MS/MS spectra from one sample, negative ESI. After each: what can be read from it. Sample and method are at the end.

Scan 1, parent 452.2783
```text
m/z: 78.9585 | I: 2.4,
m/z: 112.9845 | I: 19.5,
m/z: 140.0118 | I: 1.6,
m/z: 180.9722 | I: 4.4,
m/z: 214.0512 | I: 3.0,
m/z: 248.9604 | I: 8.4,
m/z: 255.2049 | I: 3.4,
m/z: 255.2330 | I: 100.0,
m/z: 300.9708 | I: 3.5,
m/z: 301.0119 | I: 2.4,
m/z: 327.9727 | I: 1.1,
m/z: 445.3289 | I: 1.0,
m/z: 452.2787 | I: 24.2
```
Best ion formula, uncertain: C21H43NO7P-. A better scan would help confirm this. The spectrum may be mixed. It comes off at 9.1 min. CE 40.

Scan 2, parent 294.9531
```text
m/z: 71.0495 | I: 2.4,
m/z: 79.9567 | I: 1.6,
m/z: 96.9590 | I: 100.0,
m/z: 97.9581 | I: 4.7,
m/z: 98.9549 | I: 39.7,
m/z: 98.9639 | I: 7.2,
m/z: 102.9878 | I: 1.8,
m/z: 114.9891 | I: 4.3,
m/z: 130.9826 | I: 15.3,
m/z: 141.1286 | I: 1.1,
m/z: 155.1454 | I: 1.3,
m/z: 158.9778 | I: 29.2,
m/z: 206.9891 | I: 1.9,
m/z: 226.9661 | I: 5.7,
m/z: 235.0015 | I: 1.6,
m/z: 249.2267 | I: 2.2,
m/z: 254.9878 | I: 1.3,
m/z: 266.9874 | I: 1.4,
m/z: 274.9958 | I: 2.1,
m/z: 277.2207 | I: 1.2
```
Likely inorganic or metal-containing ion. Estimated probability 0.80. The spectrum may be mixed. It comes off at 9.1 min. CE 40.

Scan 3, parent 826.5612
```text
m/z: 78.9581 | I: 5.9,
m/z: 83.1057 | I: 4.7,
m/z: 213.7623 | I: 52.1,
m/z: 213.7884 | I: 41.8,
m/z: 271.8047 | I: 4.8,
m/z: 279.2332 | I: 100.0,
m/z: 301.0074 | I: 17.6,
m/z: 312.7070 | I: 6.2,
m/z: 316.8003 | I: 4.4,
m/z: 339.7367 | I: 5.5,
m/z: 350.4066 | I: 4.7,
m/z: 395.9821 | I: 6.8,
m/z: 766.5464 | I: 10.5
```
Best ion formula, uncertain: C45H81NO10P-. It comes off at 9.1 min. CE 40.

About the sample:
Source: Triticum aestivum
MS platform: Thermo Q Exactive HF-X Orbitrap
Preparation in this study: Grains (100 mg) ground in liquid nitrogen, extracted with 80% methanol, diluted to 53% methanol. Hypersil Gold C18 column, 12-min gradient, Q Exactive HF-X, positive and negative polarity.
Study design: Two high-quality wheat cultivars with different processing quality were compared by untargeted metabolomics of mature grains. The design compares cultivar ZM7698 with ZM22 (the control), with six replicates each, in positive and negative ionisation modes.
Material: grain
Method: negative polarity, C18
Extract: 80% methanol
Strain: Zhengmai 7698
Project: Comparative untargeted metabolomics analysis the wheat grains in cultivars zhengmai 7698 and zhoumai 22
